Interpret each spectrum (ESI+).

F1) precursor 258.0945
{"mass_to_charge": [60.0812, 70.0655, 83.0605, 84.0445, 84.0809, 86.0965, 104.1069, 105.1103, 110.0713, 124.9998, 129.1022, 130.0498, 130.0862, 184.0731, 195.1127, 213.1233, 226.0686, 258.0938], "rel_int": [2, 2, 1, 3, 26, 6, 71, 2, 3, 6, 2, 1, 1, 5, 4, 17, 2, 100], "annotation": ["", "", "", "C4H6NO+", "C5H10N+", "C5H12N+", "C5H14NO+", "", "", "", "", "", "", "", "", "", "", "C9H17NNaO6+ (precursor)"]}
-> Tentative composition C9H17NNaO6+. This ion alone may not settle the call. It comes off at 18 s.

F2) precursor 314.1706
{"mass_to_charge": [60.0451, 70.0655, 72.0810, 74.0605, 84.0809, 86.0965, 110.0717, 129.1021, 130.0869, 147.1132, 171.1128, 199.1085, 203.1032, 213.0128, 215.1394, 217.1189, 290.3068], "rel_int": [4, 100, 20, 6, 39, 41, 4, 16, 8, 16, 8, 6, 38, 4, 22, 8, 4], "annotation": ["C2H6NO+", "C4H8N+", "C4H10N+", "C3H8NO+", "C5H10N+", "C5H12N+", "C5H8N3+", "C6H13N2O+", "C6H12NO2+", "C6H15N2O2+", "C8H15N2O2+", "C9H15N2O3+", "C8H15N2O4+", "", "C10H19N2O3+", "C9H17N2O4+", ""]}
-> Tentative composition C14H24N3O5+. It comes off at 31 s.

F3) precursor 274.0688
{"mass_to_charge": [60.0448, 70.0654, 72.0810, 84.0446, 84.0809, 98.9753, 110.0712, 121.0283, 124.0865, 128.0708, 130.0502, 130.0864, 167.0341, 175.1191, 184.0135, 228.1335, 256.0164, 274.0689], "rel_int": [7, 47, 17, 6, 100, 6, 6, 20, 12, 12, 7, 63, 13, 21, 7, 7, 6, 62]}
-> Fragments with one fitting formula: 130.0864 C6H12NO2+, 130.0502 C5H8NO3+, 128.0708 C6H10NO2+, 124.0865 C6H10N3+, 110.0712 C5H8N3+, 84.0809 C5H10N+, 84.0446 C4H6NO+, 72.0810 C4H10N+, 70.0654 C4H8N+, 60.0448 C2H6NO+. Candidate ion formulas, none certain: C7H17NO8P+ (70% of fragment height). It comes off at 16 s.

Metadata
Source: Mus musculus
MS platform: Q Exactive
Preparation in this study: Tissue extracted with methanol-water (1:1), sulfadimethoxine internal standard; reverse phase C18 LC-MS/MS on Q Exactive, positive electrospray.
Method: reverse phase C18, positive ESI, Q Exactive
Extract: methanol-water (1:1)
Dataset: ABX 3D Mouse Plates 1-16
Keywords: 3DMouse
